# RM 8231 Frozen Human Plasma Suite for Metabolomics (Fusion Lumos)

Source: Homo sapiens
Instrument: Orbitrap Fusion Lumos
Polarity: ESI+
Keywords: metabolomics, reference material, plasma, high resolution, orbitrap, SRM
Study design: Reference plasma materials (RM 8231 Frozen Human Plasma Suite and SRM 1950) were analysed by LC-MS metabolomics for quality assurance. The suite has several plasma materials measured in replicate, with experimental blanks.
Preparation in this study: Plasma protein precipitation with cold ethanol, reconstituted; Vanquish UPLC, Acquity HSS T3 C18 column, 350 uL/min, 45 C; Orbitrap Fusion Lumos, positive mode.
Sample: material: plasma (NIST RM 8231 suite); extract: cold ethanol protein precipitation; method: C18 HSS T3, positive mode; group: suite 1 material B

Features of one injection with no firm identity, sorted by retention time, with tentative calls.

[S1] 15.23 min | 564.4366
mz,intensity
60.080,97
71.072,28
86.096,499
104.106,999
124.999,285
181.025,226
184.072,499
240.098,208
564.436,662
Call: C30H63NO6P+; most likely C30H62NO6P as [M+H]+. No structure assigned. Class: Glycerophospholipids.
Assigned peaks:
- 564.436 C30H63NO6P+ precursor
- 240.098 C8H19NO5P+
- 184.072 C5H15NO4P+
- 181.025 C5H10O5P+
- 124.999 C2H6O4P+
- 104.106 C5H14NO+
- 86.096 C5H12N+
- 60.080 C3H10N+

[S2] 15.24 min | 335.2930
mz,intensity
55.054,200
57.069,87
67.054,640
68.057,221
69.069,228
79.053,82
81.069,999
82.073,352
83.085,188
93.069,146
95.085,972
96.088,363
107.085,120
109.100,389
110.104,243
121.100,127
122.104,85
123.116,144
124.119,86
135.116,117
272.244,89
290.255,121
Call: C22H39O2+; most likely C22H38O2 as [M+H]+. No structure assigned.
Assigned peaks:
- 135.116 C10H15+
- 123.116 C9H15+
- 121.100 C9H13+
- 109.100 C8H13+
- 107.085 C8H11+
- 95.085 C7H11+
- 93.069 C7H9+
- 83.085 C6H11+
- 81.069 C6H9+
- 79.053 C6H7+
- 69.069 C5H9+
- 67.054 C5H7+
- 57.069 C4H9+
- 55.054 C4H7+

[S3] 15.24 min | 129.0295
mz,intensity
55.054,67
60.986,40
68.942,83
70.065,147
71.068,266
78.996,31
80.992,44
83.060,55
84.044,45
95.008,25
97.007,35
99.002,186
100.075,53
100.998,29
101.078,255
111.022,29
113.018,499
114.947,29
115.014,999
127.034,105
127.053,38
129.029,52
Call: Reads as magnesium adduct ion (MgC6H5N2+).

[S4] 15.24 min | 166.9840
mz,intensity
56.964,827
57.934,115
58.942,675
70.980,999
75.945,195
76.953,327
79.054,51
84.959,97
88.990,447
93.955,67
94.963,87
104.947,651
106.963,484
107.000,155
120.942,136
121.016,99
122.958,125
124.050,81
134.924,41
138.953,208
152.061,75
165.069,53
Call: Reads as inorganic or metal-containing ion.

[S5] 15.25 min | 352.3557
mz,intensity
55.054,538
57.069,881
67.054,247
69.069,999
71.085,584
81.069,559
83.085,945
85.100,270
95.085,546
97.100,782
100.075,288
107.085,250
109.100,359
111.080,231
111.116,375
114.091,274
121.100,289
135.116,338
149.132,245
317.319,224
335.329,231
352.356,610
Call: C23H46NO+; most likely C23H45NO as [M+H]+. No structure assigned. Class: Fatty Acyls.
Assigned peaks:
- 352.356 C23H46NO+ precursor
- 335.329 C23H43O+
- 149.132 C11H17+
- 135.116 C10H15+
- 121.100 C9H13+
- 114.091 C6H12NO+
- 111.116 C8H15+
- 111.080 C7H11O+
- 109.100 C8H13+
- 107.085 C8H11+
- 100.075 C5H10NO+
- 97.100 C7H13+
- 95.085 C7H11+
- 85.100 C6H13+
- 83.085 C6H11+
- 81.069 C6H9+
- 71.085 C5H11+
- 69.069 C5H9+
- 67.054 C5H7+
- 57.069 C4H9+
- 55.054 C4H7+

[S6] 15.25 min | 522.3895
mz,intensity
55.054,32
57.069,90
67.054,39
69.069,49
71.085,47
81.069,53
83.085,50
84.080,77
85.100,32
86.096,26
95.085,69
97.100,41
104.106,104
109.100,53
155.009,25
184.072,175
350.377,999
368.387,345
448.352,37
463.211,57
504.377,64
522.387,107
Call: Tentatively the lipid LPE O-22:1 (C27H56NO6P, [M+H]+).
Assigned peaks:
- 522.387 C27H57NO6P+ precursor
- 504.377 C27H55NO5P+
- 350.377 C24H48N+
- 184.072 C5H15NO4P+
- 109.100 C8H13+
- 104.106 C5H14NO+
- 97.100 C7H13+
- 95.085 C7H11+
- 84.080 C5H10N+
- 83.085 C6H11+
- 81.069 C6H9+
- 71.085 C5H11+
- 69.069 C5H9+
- 57.069 C4H9+

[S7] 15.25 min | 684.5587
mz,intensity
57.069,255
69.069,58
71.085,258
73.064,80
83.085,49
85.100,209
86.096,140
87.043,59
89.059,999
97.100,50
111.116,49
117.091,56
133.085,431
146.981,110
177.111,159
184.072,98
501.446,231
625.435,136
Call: Tentatively CCCCCCCCCCCCCCCCCCOCCOCCOCCOCCOCCOCCOCCOCCOCCO or a related isomer (C36H74O10, [M+NH4]+). Class: Organooxygen compounds.
Assigned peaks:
- 117.091 C6H13O2+
- 111.116 C8H15+
- 97.100 C7H13+
- 87.043 C4H7O2+
- 85.100 C6H13+
- 83.085 C6H11+
- 73.064 C4H9O+
- 71.085 C5H11+
- 69.069 C5H9+
- 57.069 C4H9+
Possible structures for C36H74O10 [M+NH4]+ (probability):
- CCCCCCCCCCCCCCCCCCOCCOCCOCCOCCOCCOCCOCCOCCOCCO (52%)
- not listed (48%)

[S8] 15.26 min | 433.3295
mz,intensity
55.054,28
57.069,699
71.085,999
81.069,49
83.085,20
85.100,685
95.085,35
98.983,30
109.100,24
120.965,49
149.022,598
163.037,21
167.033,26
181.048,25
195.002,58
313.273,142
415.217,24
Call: C27H45O4+; most likely C27H44O4 as [M+H]+. No structure assigned. Class: Benzene and substituted derivatives.
Assigned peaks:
- 149.022 C8H5O3+
- 85.100 C6H13+
- 81.069 C6H9+
- 71.085 C5H11+
- 57.069 C4H9+
Possible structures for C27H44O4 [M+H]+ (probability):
- CC(C)CCCCCCCOC(=O)c1ccccc1C(=O)OCCCCCCC(C)C (14%)
- 2-O-decyl 1-O-nonyl benzene-1,2-dicarboxylate, CCCCCCCCCCOC(=O)c1ccccc1C(=O)OCCCCCCCCC (9%)
- not listed (77%)
